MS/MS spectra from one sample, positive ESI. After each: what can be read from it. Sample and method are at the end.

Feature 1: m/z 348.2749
* [85.1013, 19.8] C6H13+
* [95.0855, 13.1] C7H11+
* [113.0960, 30.0] C7H13O+
* [121.1011, 11.9] C9H13+
* [139.1117, 14.5] C9H15O+
* [165.1274, 11.9] C11H17O+ (loss of C7H21NO4)
* [185.1172, 26.3] C10H17O3+ (loss of C8H21NO2)
* [189.1121, 12.9] C9H17O4+ (loss of C9H21NO)
* [277.2163, 45.9] C18H29O2+ (loss of H9NO3)
* [295.2268, 100.0] C18H31O3+ (loss of 2 H2O + NH3)
Call: A weak lead: FA 18:1;O3, C18H34O5, [M+NH4]+. RT 8.3 min.

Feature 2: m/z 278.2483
* [162.1039, 2.2]
* [163.1118, 4.7] C11H15O+ (loss of C7H17N)
* [233.1902, 100.0] C16H25O+ (loss of C2H7N)
* [278.2486, 46.5] C18H32NO+ (precursor)
Call: Ion formula C18H32NO+; adduct and structure open. A better scan would help confirm this. RT 8.5 min.

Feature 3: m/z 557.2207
* [109.0261, 1.3]
* [195.0628, 31.1] C8H12NaO4+
* [213.0736, 13.4] C8H14NaO5+
* [281.0998, 48.0] C12H18NaO6+
* [299.1103, 23.0] C12H20NaO7+
* [367.1366, 26.2] C16H24NaO8+ (loss of C8H14O5)
* [385.1474, 15.5] C16H26NaO9+ (loss of C8H12O4)
* [453.1727, 12.2] C20H30NaO10+ (loss of C4H8O3)
* [471.1839, 10.2] C20H32NaO11+ (loss of C4H6O2)
* [557.2200, 100.0] C24H38NaO13+ (precursor)
Call: [M+Na]+ of C24H38O13, probably CC(O)CC(=O)OC(C)CC(=O)OC(C)CC(=O)OC(C)CC(=O)OC(C)CC(=O)OC(C)CC(=O)O. Likely class: Carboxylic acids and derivatives. RT 8.1 min.
Chance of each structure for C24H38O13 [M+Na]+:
CC(O)CC(=O)OC(C)CC(=O)OC(C)CC(=O)OC(C)CC(=O)OC(C)CC(=O)OC(C)CC(=O)O: 79%
other: 21%

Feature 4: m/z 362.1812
* [83.0493, 4.0] C5H7O+
* [111.0441, 10.4] C6H7O2+
* [127.0751, 2.9]
* [155.0703, 54.6] C8H11O3+
* [173.0809, 40.1] C8H13O4+ (loss of C8H15NO4)
* [217.1071, 27.2] C10H17O5+ (loss of C6H11NO3)
* [245.1383, 4.7] C12H21O5+ (loss of C4H7NO3)
* [344.2431, 3.0]
* [344.2947, 8.7]
* [345.1545, 100.0] C16H25O8+ (loss of NH3)
Call: Tentatively 1,4,11,14-tetraoxacycloicosane-5,10,15,20-tetrone, O=C1CCCCC(=O)OCCOC(=O)CCCCC(=O)OCCO1 (C16H24O8, [M+NH4]+). RT 7.6 min.
Chance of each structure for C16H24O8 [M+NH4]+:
1,4,11,14-tetraoxacycloicosane-5,10,15,20-tetrone, O=C1CCCCC(=O)OCCOC(=O)CCCCC(=O)OCCO1: 53%
1,6,11,16-tetraoxacycloicosane-2,5,12,15-tetrone, O=C1CCC(=O)OCCCCOC(=O)CCC(=O)OCCCCO1: 3%
other: 44%

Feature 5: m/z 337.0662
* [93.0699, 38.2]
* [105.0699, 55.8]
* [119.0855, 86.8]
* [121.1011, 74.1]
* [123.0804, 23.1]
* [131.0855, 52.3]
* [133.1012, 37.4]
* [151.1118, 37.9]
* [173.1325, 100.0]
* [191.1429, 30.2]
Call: By mass alone: 133.1012 C10H13+, 131.0855 C10H11+, 123.0804 C8H11O+, 121.1011 C9H13+, 119.0855 C9H11+, 105.0699 C8H9+, 93.0699 C7H9+. Tentative formulas, best first: C14H18BrN4O+, score 0.09. RT 8.8 min.

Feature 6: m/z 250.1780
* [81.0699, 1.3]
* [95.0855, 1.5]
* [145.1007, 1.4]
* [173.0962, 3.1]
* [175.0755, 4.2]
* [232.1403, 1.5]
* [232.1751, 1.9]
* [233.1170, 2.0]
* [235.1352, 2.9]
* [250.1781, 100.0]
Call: Ion formula C13H25NNaO2+; adduct and structure open. Another ion of the same compound would help confirm this. RT 8.3 min.

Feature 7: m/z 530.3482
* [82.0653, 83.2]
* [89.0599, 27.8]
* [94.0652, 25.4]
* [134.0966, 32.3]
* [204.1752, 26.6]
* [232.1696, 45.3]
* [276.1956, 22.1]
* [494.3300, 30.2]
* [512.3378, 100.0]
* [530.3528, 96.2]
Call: Losses from the precursor: H2O to 512.3378. By mass alone: 134.0966 C9H12N+, 94.0652 C6H8N+, 89.0599 C4H9O2+, 82.0653 C5H8N+. RT 7.5 min.

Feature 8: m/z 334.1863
* [91.0542, 11.2] C7H7+
* [95.0855, 57.7] C7H11+
* [117.0545, 5.2] C5H9O3+
* [123.0804, 7.5] C8H11O+
* [141.0908, 3.1]
* [159.0652, 100.0] C7H11O4+ (loss of C8H17NO3)
* [159.1011, 5.4] C8H15O3+ (loss of C7H13NO4)
* [229.1587, 5.4]
* [242.2116, 5.9]
* [257.1383, 46.1] C13H21O5+ (loss of C2H7NO2)
Call: Tentative composition C15H28NO7+. RT 7.6 min.

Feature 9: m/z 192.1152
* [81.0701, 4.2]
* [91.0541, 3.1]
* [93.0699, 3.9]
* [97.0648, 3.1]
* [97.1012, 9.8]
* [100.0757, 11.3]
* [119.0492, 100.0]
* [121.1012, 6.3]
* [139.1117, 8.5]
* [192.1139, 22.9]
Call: By mass alone: 139.1117 C9H15O+, 121.1012 C9H13+, 100.0757 C5H10NO+, 97.1012 C7H13+. RT 7.7 min.

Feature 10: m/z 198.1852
* [83.0857, 7.1] C6H11+ (loss of C6H13NO)
* [91.0543, 3.0]
* [116.1070, 100.0] C6H14NO+ (loss of C6H10)
* [152.0787, 4.7]
* [180.0736, 14.4]
* [198.1851, 77.0] C12H24NO+ (precursor)
Call: Tentatively N-cyclohexylhexanamide, CCCCCC(=O)NC1CCCCC1 (C12H23NO, [M+H]+). RT 8.9 min.
Chance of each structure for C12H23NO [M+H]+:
N-cyclohexylhexanamide, CCCCCC(=O)NC1CCCCC1: 59%
other: 41%

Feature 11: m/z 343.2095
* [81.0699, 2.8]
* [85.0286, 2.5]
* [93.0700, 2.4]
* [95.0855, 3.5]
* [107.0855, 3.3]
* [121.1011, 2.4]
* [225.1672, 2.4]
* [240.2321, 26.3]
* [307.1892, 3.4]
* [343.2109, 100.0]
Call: Ion formula C16H32NaO6+; adduct and structure open. Another ion of the same compound would help confirm this. RT 8.8 min.

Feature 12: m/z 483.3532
* [99.0807, 8.5] C6H11O+
* [115.0755, 13.8] C6H11O2+
* [117.0911, 100.0] C6H13O2+
* [175.1332, 29.3] C9H19O3+
* [192.1387, 12.6]
* [233.1748, 10.0] C12H25O4+
* [248.0734, 33.7]
* [264.0675, 11.0]
* [275.2375, 5.5]
* [292.0629, 19.1]
Call: [M+H]+ of C24H50O9; probably PPG (8), CC(O)COC(C)COC(C)COC(C)COC(C)COC(C)COC(C)COC(C)CO or a near isomer. RT 7.8 min.
Chance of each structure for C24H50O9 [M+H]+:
PPG (8), CC(O)COC(C)COC(C)COC(C)COC(C)COC(C)COC(C)COC(C)CO: 40%
other: 60%

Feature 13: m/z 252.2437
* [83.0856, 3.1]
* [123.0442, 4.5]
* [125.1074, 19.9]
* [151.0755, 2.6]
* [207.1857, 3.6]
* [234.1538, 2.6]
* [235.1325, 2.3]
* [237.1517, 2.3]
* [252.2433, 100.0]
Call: Losses from the precursor: C2H7N to 207.1857. By mass alone: 125.1074 C7H13N2+, 83.0856 C6H11+. Tentative formulas, best first: C15H30N3+, score 0.36. RT 7.6 min.

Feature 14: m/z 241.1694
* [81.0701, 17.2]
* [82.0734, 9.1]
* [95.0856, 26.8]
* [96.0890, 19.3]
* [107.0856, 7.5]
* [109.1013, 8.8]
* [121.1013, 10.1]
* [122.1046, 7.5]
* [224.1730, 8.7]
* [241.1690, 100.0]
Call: By mass alone: 121.1013 C9H13+, 109.1013 C8H13+, 107.0856 C8H11+, 95.0856 C7H11+, 81.0701 C6H9+. RT 8.6 min.

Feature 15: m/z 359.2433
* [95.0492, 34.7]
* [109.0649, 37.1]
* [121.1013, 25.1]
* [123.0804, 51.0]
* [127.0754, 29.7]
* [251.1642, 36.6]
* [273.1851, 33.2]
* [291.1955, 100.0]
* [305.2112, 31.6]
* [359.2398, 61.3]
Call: Losses from the precursor: 3 H2O to 305.2112. Tentative formulas, best first: C19H35O6+, score 0.76. The first would be C19H34O6 as [M+H]+. Under C19H35O6+: fragments: 305.2112 C19H29O3+, 291.1955 C18H27O3+, 273.1851 C18H25O2+, 127.0754 C7H11O2+, 123.0804 C8H11O+, 121.1013 C9H13+, 109.0649 C7H9O+, 95.0492 C6H7O+. RT 7.6 min.

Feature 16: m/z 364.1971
* [97.1012, 13.7] C7H13+
* [107.0856, 12.7] C8H11+
* [125.0961, 24.0] C8H13O+
* [159.0653, 100.0] C7H11O4+
* [171.1019, 17.0] C9H15O3+ (loss of C7H15NO5)
* [189.1121, 29.2] C9H17O4+ (loss of C7H13NO4)
* [227.1276, 19.3] C12H19O4+ (loss of C4H11NO4)
* [287.1487, 58.0] C14H23O6+ (loss of C2H7NO2)
* [329.1593, 44.4] C16H25O7+ (loss of H2O + NH3)
* [347.1854, 10.1]
Call: Tentative composition C16H30NO8+. RT 8.0 min.

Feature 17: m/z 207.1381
* [105.0699, 15.0] C8H9+ (loss of C5H10O2)
* [119.0855, 19.3] C9H11+ (loss of C4H8O2)
* [133.1012, 23.5] C10H13+ (loss of C3H6O2)
* [147.1169, 23.4] C11H15+ (loss of C2H4O2)
* [161.0962, 55.8] C11H13O+ (loss of C2H6O)
* [161.1326, 25.0] C12H17+ (loss of CH2O2)
* [165.1276, 18.9] C11H17O+ (loss of C2H2O)
* [171.1170, 23.4] C13H15+ (loss of 2 H2O)
* [189.1274, 100.0] C13H17O+ (loss of H2O)
* [207.1383, 44.5] C13H19O2+ (precursor)
Call: Likely formula C13H18O2 ([M+H]+, ion C13H19O2+). RT 8.1 min.

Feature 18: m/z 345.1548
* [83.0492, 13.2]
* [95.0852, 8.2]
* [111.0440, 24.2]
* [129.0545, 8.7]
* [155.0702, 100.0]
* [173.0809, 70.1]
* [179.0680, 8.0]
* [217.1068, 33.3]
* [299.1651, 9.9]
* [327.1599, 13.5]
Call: Possibly a dimer of the ion at 173.0809. Tentative formulas, best first: C16H25O8+, score 0.78. The first would be C16H24O8 as [M+H]+. Under C16H25O8+: fragment formulas: 217.1068 C10H17O5+, 173.0809 C8H13O4+, 155.0702 C8H11O3+, 129.0545 C6H9O3+, 111.0440 C6H7O2+, 95.0852 C7H11+, 83.0492 C5H7O+. RT 7.6 min.

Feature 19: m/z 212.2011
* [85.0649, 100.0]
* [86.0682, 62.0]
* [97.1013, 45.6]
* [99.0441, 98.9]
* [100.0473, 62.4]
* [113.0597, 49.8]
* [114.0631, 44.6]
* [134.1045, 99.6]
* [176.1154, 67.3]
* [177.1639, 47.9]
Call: Ion formula C13H26NO+; adduct and structure open. A better scan would help confirm this. Much of the strong signal is not assigned to this ion. RT 7.6 min.

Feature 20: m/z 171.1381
* [79.0544, 17.5] C6H7+ (loss of C4H12O2)
* [81.0701, 56.8] C6H9+ (loss of C4H10O2)
* [83.0493, 17.2] C5H7O+ (loss of C5H12O)
* [93.0699, 53.4] C7H9+ (loss of C3H10O2)
* [95.0855, 35.9] C7H11+ (loss of C3H8O2)
* [97.0648, 33.2] C6H9O+ (loss of C4H10O)
* [97.1012, 57.9] C7H13+ (loss of C3H6O2)
* [111.1168, 33.7] C8H15+ (loss of C2H4O2)
* [121.1012, 72.9] C9H13+ (loss of CH6O2)
* [139.1117, 100.0] C9H15O+ (loss of CH4O)
Call: A weak lead: FA 9:1 methyl ester, C10H18O2, [M+H]+. RT 7.6 min.

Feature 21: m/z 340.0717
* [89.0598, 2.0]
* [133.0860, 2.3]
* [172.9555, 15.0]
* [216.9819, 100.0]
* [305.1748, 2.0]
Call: Likely formula C13H16Cl2O5 ([M+NH4]+, ion C13H20Cl2NO5+). Much of the strong signal is not assigned to this ion. RT 8.0 min.

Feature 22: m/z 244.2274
* [83.0857, 49.6] C6H11+ (loss of C8H19NO2)
* [95.0856, 46.4] C7H11+ (loss of C7H19NO2)
* [121.1012, 47.5] C9H13+ (loss of C5H17NO2)
* [135.1169, 64.8]
* [149.1326, 49.7] C11H17+ (loss of C3H13NO2)
* [191.1795, 85.4] C14H23+ (loss of 2 H2O + NH3)
* [209.1539, 57.5]
* [209.1899, 51.9] C14H25O+ (loss of H2O + NH3)
* [212.1645, 100.0]
* [226.1806, 44.9]
Call: Ion formula C14H30NO2+; adduct and structure open. RT 8.4 min.

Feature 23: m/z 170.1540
* [81.0699, 13.9] C6H9+ (loss of C4H11NO)
* [97.0647, 11.9] C6H9O+ (loss of C4H11N)
* [100.0757, 11.8] C5H10NO+ (loss of C5H10)
* [107.0855, 12.7] C8H11+ (loss of C2H9NO)
* [111.1168, 14.9] C8H15+ (loss of C2H5NO)
* [124.1201, 45.9]
* [128.0706, 29.9]
* [135.1167, 26.3] C10H15+ (loss of H2O + NH3)
* [153.1273, 25.9] C10H17O+ (loss of NH3)
* [170.1538, 100.0] C10H20NO+ (precursor)
Call: Likely formula C10H19NO ([M+H]+, ion C10H20NO+). RT 7.5 min.

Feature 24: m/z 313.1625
* [81.0700, 2.8] C6H9+
* [93.0698, 3.5] C7H9+
* [95.0855, 4.0] C7H11+
* [107.0855, 3.4] C8H11+
* [109.1011, 3.4] C8H13+
* [119.0853, 3.7] C9H11+ (loss of C5H15NaO6)
* [121.1012, 3.0] C9H13+ (loss of C5H13NaO6)
* [133.1013, 2.8] C10H13+ (loss of C4H13NaO6)
* [295.2232, 5.4]
* [313.1620, 100.0] C14H26NaO6+ (precursor)
Call: Tentative composition C14H26NaO6+. Another ion of the same compound would help confirm this. RT 7.6 min.

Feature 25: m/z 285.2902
* [83.0857, 2.6]
* [95.0855, 3.2]
* [107.0855, 3.0]
* [109.1012, 2.6]
* [167.1066, 12.4]
* [183.1745, 2.9]
* [240.2322, 100.0] C15H30NO+ (loss of C2H7N)
* [253.1436, 3.4]
* [285.2878, 51.3] C17H37N2O+ (precursor)
Call: [M+H]+ of C17H36N2O; probably N-[3-(Dimethylamino)propyl]dodecanamide, CCCCCCCCCCCC(=O)NCCCN(C)C or a near isomer. RT 8.7 min.
Chance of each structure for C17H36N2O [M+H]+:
N-[3-(Dimethylamino)propyl]dodecanamide, CCCCCCCCCCCC(=O)NCCCN(C)C: 74%
other: 26%

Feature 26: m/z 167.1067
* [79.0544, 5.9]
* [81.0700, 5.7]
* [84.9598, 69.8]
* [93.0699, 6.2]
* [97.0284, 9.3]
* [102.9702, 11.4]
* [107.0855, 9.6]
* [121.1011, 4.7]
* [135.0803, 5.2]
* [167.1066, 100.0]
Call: Likely formula C10H14O2 ([M+H]+, ion C10H15O2+). RT 8.7 min.

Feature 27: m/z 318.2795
* [91.0543, 36.9] C7H7+
* [99.0440, 3.7]
* [109.0649, 2.9] C7H9O+
* [139.0754, 10.3]
* [185.0810, 15.7]
* [226.2168, 23.9] C14H28NO+ (loss of C7H8)
* [237.1487, 8.4]
* [258.1128, 3.2]
* [272.2079, 2.8]
* [318.2791, 100.0] C21H36NO+ (precursor)
Call: Likely formula C21H36NO ([M]+, ion C21H36NO+). RT 8.4 min.
Chance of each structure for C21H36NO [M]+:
CC(=O)CCCCCCCCCC[N+](C)(C)Cc1ccccc1 (in silico): 10%
other: 90%

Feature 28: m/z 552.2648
* [87.0442, 35.0] C4H7O2+
* [105.0545, 6.2] C4H9O3+
* [155.0703, 100.0] C8H11O3+
* [173.0810, 21.9] C8H13O4+
* [191.0916, 9.4] C8H15O5+
* [241.1069, 14.1] C12H17O5+
* [259.1177, 25.7] C12H19O6+
* [277.1284, 9.8] C12H21O7+
* [345.1547, 10.2] C16H25O8+
* [363.1660, 5.5] C16H27O9+ (loss of C8H15NO4)
Call: [M+NH4]+ of C24H38O13, probably CC(O)CC(=O)OC(C)CC(=O)OC(C)CC(=O)OC(C)CC(=O)OC(C)CC(=O)OC(C)CC(=O)O. RT 8.1 min.
Chance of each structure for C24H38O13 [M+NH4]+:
CC(O)CC(=O)OC(C)CC(=O)OC(C)CC(=O)OC(C)CC(=O)OC(C)CC(=O)OC(C)CC(=O)O: 76%
other: 24%

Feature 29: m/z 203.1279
* [83.0857, 100.0] C6H11+ (loss of C4H8O4)
* [111.0441, 52.3] C6H7O2+ (loss of C4H12O2)
* [111.0805, 64.8] C7H11O+ (loss of C3H8O3)
* [115.0754, 29.4] C6H11O2+ (loss of C4H8O2)
* [129.0546, 23.3] C6H9O3+ (loss of C4H10O)
* [139.0753, 30.9] C8H11O2+ (loss of C2H8O2)
* [143.0704, 25.9] C7H11O3+ (loss of C3H8O)
* [157.0862, 35.1] C8H13O3+ (loss of C2H6O)
* [161.0810, 23.9] C7H13O4+ (loss of C3H6)
* [189.1121, 52.9] C9H17O4+ (loss of CH2)
Call: Likely formula C10H18O4 ([M+H]+, ion C10H19O4+). RT 8.3 min.

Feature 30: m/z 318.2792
* [91.0543, 37.9] C7H7+
* [99.0441, 4.2]
* [137.0962, 4.3] C9H13O+ (loss of C12H23N)
* [140.1070, 5.1] C8H14NO+ (loss of C13H22)
* [185.0810, 11.3]
* [193.1223, 7.5]
* [219.1381, 6.3]
* [226.2167, 22.6] C14H28NO+ (loss of C7H8)
* [237.1487, 30.6]
* [318.2792, 100.0] C21H36NO+ (precursor)
Call: Likely formula C21H36NO ([M]+, ion C21H36NO+). A better scan would help confirm this. RT 7.9 min.
Chance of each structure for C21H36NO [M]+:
CC(=O)CCCCCCCCCC[N+](C)(C)Cc1ccccc1 (in silico): 14%
other: 86%

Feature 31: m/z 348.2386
* [107.0703, 15.1] C4H11O3+
* [109.1013, 66.4] C8H13+
* [125.0598, 11.5] C7H9O2+
* [133.0648, 15.2] C9H9O+
* [151.0755, 56.4] C9H11O2+ (loss of C8H23NO4)
* [159.0653, 100.0] C7H11O4+ (loss of C10H23NO2)
* [163.1329, 63.5] C8H19O3+ (loss of C9H15NO3)
* [169.0860, 57.4] C9H13O3+ (loss of C8H21NO3)
* [173.1174, 11.4] C9H17O3+ (loss of C8H17NO3)
* [271.1541, 65.6] C14H23O5+ (loss of C3H11NO)
Call: Likely formula C17H30O6 ([M+NH4]+, ion C17H34NO6+). RT 8.4 min.

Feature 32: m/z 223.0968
* [107.0855, 2.7]
* [149.0234, 100.0] C8H5O3+ (loss of C4H10O)
* [151.0578, 3.4]
* [157.1014, 2.1]
* [162.0499, 2.4]
* [163.0576, 28.1]
* [172.1247, 10.0]
* [176.0654, 3.8]
* [177.0733, 18.7]
* [205.1044, 4.5]
Call: [M+H]+ of C12H14O4; a weak lead is Monobutyl phthalate, CCCCOC(=O)c1ccccc1C(=O)O or something close to it. Likely class: Benzene and substituted derivatives. RT 8.0 min.
Chance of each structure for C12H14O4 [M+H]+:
Monobutyl phthalate, CCCCOC(=O)c1ccccc1C(=O)O: 29%
Diethyl phthalate, CCOC(=O)c1ccccc1C(=O)OCC: 18%
other: 53%

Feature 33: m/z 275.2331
* [81.0701, 4.1] C6H9+ (loss of C8H22N2O3)
* [91.0542, 5.1] C7H7+ (loss of C7H24N2O3)
* [135.1167, 10.5] C10H15+ (loss of C4H16N2O3)
* [152.1434, 5.8]
* [153.1273, 8.2]
* [180.1381, 4.0] C11H18NO+ (loss of C3H13NO2)
* [198.1488, 100.0] C11H20NO2+ (loss of C3H11NO)
* [230.1752, 20.0] C12H24NO3+ (loss of C2H7N)
* [231.1590, 10.1]
* [257.1538, 3.7]
Call: Tentative composition C14H31N2O3+. RT 7.5 min.

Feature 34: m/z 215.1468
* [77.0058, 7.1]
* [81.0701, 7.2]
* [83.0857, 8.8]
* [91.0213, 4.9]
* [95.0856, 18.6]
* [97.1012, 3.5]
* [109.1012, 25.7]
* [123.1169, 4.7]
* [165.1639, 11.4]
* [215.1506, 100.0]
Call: Tentative formulas, best first: C12H23OS+, score 0.61. The first would be C12H22OS as [M+H]+. Under C12H23OS+: peaks explained: 165.1639 C12H21+, 123.1169 C9H15+, 109.1012 C8H13+, 97.1012 C7H13+, 95.0856 C7H11+, 91.0213 C3H7OS+, 83.0857 C6H11+, 81.0701 C6H9+, 77.0058 C2H5OS+. RT 8.2 min.

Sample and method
Source given for the study: environmental samples
MS platform: Q Exactive
Preparation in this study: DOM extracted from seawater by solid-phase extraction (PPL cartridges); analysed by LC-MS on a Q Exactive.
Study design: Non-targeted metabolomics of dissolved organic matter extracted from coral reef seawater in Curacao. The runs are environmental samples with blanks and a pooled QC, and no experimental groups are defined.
This injection: method: Q Exactive LC-MS; setting: coral reef; extract: solid-phase extraction (PPL); material: coral reef seawater dissolved organic matter
Title: DOM - Curacao Coral Reef
